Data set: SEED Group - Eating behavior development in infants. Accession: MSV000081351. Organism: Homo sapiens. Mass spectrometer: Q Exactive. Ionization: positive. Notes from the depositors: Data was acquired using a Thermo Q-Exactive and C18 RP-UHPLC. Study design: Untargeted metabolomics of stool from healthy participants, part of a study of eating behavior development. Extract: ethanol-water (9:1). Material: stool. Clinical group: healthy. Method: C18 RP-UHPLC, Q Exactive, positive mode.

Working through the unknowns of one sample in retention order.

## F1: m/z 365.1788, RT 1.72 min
72.081 (5, C4H10N+), 86.097 (4), 120.081 (11, C8H10N+), 136.076 (5, C8H10NO+), 219.150 (5, C13H19N2O+), 347.168 (94, C15H24N4NaO4+ loss of H2O), 348.171 (8), 365.179 (100, C15H26N4NaO5+ (precursor))
ID: Likely formula C15H26N4O5 ([M+Na]+, ion C15H26N4NaO5+). Another ion of the same compound would help confirm this.

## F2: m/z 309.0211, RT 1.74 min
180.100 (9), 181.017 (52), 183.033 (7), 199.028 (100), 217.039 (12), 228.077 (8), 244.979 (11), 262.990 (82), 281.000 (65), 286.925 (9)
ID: Likely calcium adduct ion: CaC11H13N2O4S+.

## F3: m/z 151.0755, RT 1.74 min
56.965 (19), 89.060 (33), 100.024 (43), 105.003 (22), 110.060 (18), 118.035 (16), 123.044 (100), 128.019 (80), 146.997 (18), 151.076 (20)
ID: Likely formula C9H10O2 ([M+H]+, ion C9H11O2+). Some main peaks are unassigned, so the spectrum may be mixed.

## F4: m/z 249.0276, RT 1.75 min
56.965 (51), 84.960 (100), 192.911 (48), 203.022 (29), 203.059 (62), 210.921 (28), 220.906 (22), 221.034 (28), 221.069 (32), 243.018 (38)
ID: Likely inorganic or metal-containing ion.

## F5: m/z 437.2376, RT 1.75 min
89.060 (8, C4H9O2+), 95.060 (10, C5H7N2+), 114.066 (14, C4H8N3O+), 137.071 (32, C7H9N2O+), 155.081 (42, C7H11N2O2+), 223.072 (10, C10H11N2O4+), 305.156 (11), 368.888 (8), 378.872 (20), 437.237 (100, C19H34N4NaO6+ (precursor))
ID: Likely formula C19H34N4O6 ([M+Na]+, ion C19H34N4NaO6+). Another ion of the same compound would help confirm this.

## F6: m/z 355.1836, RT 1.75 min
73.029 (18, C3H5O2+), 84.960 (2), 87.044 (3, C4H7O2+), 89.060 (23, C4H9O2+), 102.055 (4, C4H8NO2+), 116.071 (2, C5H10NO2+), 133.086 (11), 290.896 (2), 314.877 (2), 355.184 (100, C15H28N2NaO6+ (precursor))
ID: Ion formula probably C15H28N2NaO6+. Another ion of the same compound would help confirm this.

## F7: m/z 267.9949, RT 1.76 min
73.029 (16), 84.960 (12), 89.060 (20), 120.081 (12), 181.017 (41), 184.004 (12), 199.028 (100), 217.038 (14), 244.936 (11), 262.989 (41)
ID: Likely metal adduct ion.

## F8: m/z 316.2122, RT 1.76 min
72.081 (21, C4H10N+), 86.097 (39, C5H12N+), 87.044 (100, C4H7O2+), 102.091 (64, C5H12NO+), 116.071 (38, C5H10NO2+), 116.107 (16, C6H14NO+), 123.117 (18, C9H15+), 173.129 (24), 175.097 (26, C8H15O4+), 316.213 (40, C16H30NO5+ (precursor))
ID: Ion formula probably C16H30NO5+.
Chance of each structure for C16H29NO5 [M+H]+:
- 0.22 COC(=O)CCC(=O)OCCN1C(C)(C)CC(O)CC1(C)C
- 0.09 CC1(C)CC(OC(=O)CCCC(=O)O)CC(C)(C)N1CCO (in silico)
- 0.06 C=C(CC(=O)OC)OOCCN1C(C)(C)CC(O)CC1(C)C
- 0.63 something else

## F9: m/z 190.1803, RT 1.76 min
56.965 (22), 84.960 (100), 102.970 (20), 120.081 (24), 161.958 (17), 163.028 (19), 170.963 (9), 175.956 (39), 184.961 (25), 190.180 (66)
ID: Likely formula C10H20O2 ([M+NH4]+, ion C10H24NO2+). Some main peaks are unassigned, so the spectrum may be mixed.

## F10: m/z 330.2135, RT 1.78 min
70.065 (5, C4H8N+), 87.044 (100, C4H7O2+), 89.060 (29, C4H9O2+), 116.071 (19, C5H10NO2+), 131.070 (16, C6H11O3+), 133.086 (15), 163.097 (6, C7H15O4+), 175.097 (23, C8H15O4+), 187.144 (18), 239.149 (7, C10H23O6+ loss of C3H9NO2)
ID: Ion formula probably C13H32NO8+. Another ion of the same compound would help confirm this.

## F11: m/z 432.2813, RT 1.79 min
70.065 (4), 86.097 (10), 87.044 (7, C4H7O2+), 89.060 (100, C4H9O2+ (*CCOCCO)), 133.086 (58), 151.039 (3), 177.112 (18, C8H17O4+ (*CCOCCOCCOCCO)), 283.175 (22, C12H27O7+ (*OCCOCCOCCOCCOCCOCCO)), 303.143 (3), 415.255 (11, C18H39O10+ loss of NH3)
ID: [M+NH4]+ of C18H38O10, probably Nonaethylene glycol, OCCOCCOCCOCCOCCOCCOCCOCCOCCO. Class: Organooxygen compounds.
Chance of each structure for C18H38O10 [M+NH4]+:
- 0.86 Nonaethylene glycol, OCCOCCOCCOCCOCCOCCOCCOCCOCCO
- 0.14 something else

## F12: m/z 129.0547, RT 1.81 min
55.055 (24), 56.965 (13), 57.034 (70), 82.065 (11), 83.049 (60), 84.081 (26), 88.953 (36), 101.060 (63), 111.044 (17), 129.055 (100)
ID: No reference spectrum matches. No confident formula. Losses from the precursor: H2O to 111.044, CO to 101.060, CH2O2 to 83.049, C2H2O3 to 55.055. Small ions: 111.044 C6H7O2+, 101.060 C5H9O2+, 83.049 C5H7O+, 57.034 C3H5O+, 55.055 C4H7+.

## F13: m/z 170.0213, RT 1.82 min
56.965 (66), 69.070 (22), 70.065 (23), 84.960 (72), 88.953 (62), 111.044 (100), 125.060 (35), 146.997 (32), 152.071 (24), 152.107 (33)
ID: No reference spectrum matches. No confident formula.

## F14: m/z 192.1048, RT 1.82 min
56.965 (11), 58.066 (22, C3H8N+), 59.050 (14, C3H7O+), 76.040 (49, C2H6NO2+), 84.960 (18), 89.060 (100), 91.054 (74, C7H7+), 98.060 (21, C5H8NO+ loss of C3H10OS), 133.086 (23), 135.044 (72)
ID: Ion formula probably C8H18NO2S+. A better scan would help confirm this.
Chance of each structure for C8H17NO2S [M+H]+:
- 0.26 6-(2-aminoethylsulfanyl)hexanoic acid, NCCSCCCCCC(=O)O
- 0.74 something else

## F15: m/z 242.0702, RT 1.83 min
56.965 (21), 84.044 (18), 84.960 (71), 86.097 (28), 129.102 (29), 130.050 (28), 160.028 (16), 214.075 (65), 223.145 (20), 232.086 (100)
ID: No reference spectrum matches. No confident formula. Losses from the precursor: CO to 214.075. Small ions: 86.097 C5H12N+, 84.044 C4H6NO+.

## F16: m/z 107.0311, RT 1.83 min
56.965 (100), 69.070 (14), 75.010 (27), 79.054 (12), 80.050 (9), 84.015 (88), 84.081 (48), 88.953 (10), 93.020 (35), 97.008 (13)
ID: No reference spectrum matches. No confident formula.

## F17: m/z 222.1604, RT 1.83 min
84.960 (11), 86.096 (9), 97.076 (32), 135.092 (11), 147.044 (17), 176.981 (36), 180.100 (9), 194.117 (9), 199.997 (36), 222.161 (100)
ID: Ion formula probably C12H20N3O+. A better scan would help confirm this.

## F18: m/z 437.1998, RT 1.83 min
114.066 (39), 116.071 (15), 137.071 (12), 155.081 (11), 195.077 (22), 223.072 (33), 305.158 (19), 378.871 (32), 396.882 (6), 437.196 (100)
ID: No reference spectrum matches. No confident formula. Losses from the precursor: C5H8O4 to 305.158. Small ions: 137.071 C7H9N2O+, 116.071 C5H10NO2+, 114.066 C4H8N3O+.

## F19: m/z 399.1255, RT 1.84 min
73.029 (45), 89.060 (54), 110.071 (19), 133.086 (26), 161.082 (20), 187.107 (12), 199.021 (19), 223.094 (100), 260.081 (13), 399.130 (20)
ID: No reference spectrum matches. No confident formula. Losses from the precursor: C6H8O6 to 223.094. Small ions: 89.060 C4H9O2+, 73.029 C3H5O2+.

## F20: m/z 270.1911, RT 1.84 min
59.050 (73, C3H7O+), 89.060 (74, C4H9O2+), 103.075 (100, C5H11O2+ (*CCOCCOC)), 110.071 (97), 133.086 (45), 147.102 (31, C7H15O3+ (*CCOCCOCCOC)), 219.018 (16), 243.018 (37), 253.164 (51, C11H25O6+ loss of NH3), 261.028 (19)
ID: [M+NH4]+ of C11H24O6, probably 2,5,8,11,14-Pentaoxahexadecan-16-ol, COCCOCCOCCOCCOCCO. Class: Organooxygen compounds.
Chance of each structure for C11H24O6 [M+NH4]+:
- 0.87 2,5,8,11,14-Pentaoxahexadecan-16-ol, COCCOCCOCCOCCOCCO
- 0.13 something else

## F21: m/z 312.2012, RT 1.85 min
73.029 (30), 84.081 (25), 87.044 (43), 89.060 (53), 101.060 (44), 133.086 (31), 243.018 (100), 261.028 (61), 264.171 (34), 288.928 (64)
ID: Ion formula probably C13H30NO7+.

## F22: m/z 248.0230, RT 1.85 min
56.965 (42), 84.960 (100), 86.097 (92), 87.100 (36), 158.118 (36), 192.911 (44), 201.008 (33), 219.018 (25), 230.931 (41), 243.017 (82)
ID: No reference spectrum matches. No confident formula.

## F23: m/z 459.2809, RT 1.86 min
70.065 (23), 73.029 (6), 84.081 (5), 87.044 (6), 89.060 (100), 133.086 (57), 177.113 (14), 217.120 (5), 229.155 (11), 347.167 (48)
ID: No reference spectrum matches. Candidate ion formulas, none certain: C21H39N4O7+ 0.10. Small ions: 89.060 C4H9O2+, 87.044 C4H7O2+, 84.081 C5H10N+, 73.029 C3H5O2+, 70.065 C4H8N+.

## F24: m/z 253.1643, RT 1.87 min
59.050 (100, C3H7O+), 87.044 (17, C4H7O2+), 89.060 (75, C4H9O2+), 103.075 (92, C5H11O2+), 109.076 (53), 133.086 (31), 185.013 (19), 203.022 (52), 234.952 (62), 248.941 (36)
ID: Tentatively 2,5,8,11,14-Pentaoxahexadecan-16-ol, COCCOCCOCCOCCOCCO (C11H24O6, [M+H]+).
Chance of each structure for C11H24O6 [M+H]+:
- 0.55 2,5,8,11,14-Pentaoxahexadecan-16-ol, COCCOCCOCCOCCOCCO
- 0.45 something else

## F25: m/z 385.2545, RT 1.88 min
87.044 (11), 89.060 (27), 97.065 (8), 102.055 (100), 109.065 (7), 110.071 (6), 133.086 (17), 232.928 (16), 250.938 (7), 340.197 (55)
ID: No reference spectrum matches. No confident formula. Losses from the precursor: C2H7N to 340.197. Small ions: 110.071 C5H8N3+, 102.055 C4H8NO2+, 97.065 C6H9O+, 89.060 C4H9O2+, 87.044 C4H7O2+.

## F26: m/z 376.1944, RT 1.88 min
84.081 (11, C5H10N+), 86.097 (8, C5H12N+), 89.060 (10, C4H9O2+), 102.091 (58, C5H12NO+), 123.117 (11, C9H15+), 167.081 (8), 318.151 (11, C12H25NNaO7+ loss of C3H6O), 319.136 (12, C12H24NaO8+ loss of C3H7N), 347.858 (9), 376.194 (100, C15H31NNaO8+ (precursor))
ID: Likely formula C15H31NO8 ([M+Na]+, ion C15H31NNaO8+). Class: Carboxylic acids and derivatives. Another ion of the same compound would help confirm this.

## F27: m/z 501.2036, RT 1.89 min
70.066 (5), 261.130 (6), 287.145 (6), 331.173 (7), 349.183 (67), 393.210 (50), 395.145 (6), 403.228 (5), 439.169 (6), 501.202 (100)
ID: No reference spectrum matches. No confident formula. Small ions: 70.066 C4H8N+.

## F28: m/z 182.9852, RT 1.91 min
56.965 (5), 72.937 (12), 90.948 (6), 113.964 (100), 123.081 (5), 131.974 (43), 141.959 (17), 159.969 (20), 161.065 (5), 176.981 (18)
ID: Likely inorganic or metal-containing ion.

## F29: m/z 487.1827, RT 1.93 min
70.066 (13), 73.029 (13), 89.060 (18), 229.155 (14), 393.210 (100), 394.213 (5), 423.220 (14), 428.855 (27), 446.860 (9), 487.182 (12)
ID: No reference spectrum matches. No confident formula. Small ions: 89.060 C4H9O2+, 73.029 C3H5O2+, 70.066 C4H8N+.

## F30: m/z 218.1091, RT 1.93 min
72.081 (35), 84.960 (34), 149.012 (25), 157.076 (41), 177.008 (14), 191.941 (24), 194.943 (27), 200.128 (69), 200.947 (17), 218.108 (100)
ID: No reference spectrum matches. No confident formula.
